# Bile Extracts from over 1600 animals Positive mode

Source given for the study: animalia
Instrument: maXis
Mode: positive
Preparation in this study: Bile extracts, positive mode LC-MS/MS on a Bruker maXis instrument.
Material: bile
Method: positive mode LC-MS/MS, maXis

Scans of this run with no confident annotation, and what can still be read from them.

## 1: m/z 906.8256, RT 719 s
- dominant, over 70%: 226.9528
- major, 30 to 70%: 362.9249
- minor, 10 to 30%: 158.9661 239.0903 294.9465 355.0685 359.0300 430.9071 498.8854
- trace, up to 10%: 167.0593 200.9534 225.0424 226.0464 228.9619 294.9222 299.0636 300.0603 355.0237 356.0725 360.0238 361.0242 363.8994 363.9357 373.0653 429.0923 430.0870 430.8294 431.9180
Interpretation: Probably not a sample metabolite as such: salt cluster ion, C13H13O26Na14+. This scan alone may not settle the call. Confidence 0.88.

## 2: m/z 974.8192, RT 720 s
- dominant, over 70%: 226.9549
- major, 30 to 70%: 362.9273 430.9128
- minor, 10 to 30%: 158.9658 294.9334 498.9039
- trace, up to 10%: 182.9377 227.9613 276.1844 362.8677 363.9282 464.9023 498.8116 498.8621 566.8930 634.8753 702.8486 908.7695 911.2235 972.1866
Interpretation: Probably not a sample metabolite as such: salt cluster ion, C14H14O28Na15+. Confidence 0.65.

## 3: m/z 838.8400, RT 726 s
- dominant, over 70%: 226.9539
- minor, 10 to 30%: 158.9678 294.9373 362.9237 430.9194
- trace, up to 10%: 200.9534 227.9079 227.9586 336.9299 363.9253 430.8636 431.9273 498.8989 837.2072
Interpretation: Probably not a sample metabolite as such: salt cluster ion, C12H8O20F6Na11+. Confidence 0.89.

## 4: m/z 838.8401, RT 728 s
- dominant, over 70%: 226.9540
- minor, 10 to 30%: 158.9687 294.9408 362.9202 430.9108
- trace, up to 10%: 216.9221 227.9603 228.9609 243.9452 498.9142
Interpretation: Probably not a sample metabolite as such: salt cluster ion, C12H8O20F6Na11+. Confidence 0.89.

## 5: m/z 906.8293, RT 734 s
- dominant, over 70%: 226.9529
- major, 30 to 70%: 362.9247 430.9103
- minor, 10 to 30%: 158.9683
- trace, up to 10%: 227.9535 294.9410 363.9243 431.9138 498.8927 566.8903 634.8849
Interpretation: Probably not a sample metabolite as such: salt cluster ion, C13H13O26Na14+. Confidence 0.90.

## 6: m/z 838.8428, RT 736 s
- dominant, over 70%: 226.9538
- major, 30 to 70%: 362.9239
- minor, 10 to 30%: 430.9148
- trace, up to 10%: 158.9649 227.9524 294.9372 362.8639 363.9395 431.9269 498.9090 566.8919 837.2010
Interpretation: Probably not a sample metabolite as such: salt cluster ion, C12H8O20F6Na11+. Confidence 0.89.

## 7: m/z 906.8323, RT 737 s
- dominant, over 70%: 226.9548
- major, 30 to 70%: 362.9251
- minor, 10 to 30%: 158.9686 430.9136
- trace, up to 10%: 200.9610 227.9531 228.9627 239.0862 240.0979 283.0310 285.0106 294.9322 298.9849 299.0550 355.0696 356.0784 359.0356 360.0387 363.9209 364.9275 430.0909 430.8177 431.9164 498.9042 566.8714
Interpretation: Probably not a sample metabolite as such: salt cluster ion, C13H13O26Na14+. This scan alone may not settle the call. Confidence 0.88.

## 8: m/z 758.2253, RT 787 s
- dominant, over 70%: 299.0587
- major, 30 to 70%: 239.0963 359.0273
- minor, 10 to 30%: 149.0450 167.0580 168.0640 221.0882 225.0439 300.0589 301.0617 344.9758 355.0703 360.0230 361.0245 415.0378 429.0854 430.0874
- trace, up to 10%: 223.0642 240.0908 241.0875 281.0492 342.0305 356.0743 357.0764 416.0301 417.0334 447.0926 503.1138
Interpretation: Reads as siloxane background ion. Confidence 0.95.

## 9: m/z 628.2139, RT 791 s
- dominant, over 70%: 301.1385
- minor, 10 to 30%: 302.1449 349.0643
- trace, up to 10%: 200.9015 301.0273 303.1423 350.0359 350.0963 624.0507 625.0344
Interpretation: Formula candidates: C33H35NNaO10+ (score 0.09, explains 83%).

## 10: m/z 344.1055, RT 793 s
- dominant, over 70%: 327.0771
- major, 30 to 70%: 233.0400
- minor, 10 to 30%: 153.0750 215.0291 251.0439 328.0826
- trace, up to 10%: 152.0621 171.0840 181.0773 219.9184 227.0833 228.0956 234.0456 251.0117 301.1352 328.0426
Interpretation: Formula candidates: C15H17F3N3OS+ (score 0.09, explains 87%). Neutral losses: NH3 to 327.0771.

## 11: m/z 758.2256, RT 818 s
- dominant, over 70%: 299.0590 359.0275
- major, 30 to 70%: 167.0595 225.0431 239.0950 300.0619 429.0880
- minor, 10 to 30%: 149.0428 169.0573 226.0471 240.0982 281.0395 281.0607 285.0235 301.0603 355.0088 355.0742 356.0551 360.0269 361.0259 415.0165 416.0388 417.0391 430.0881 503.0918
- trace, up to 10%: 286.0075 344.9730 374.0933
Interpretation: Reads as siloxane background ion. Confidence 0.95.

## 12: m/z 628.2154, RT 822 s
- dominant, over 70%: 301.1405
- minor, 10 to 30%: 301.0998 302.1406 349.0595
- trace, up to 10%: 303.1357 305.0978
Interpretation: Formula candidates: C35H34NO10+ (score 0.13, explains 100%).
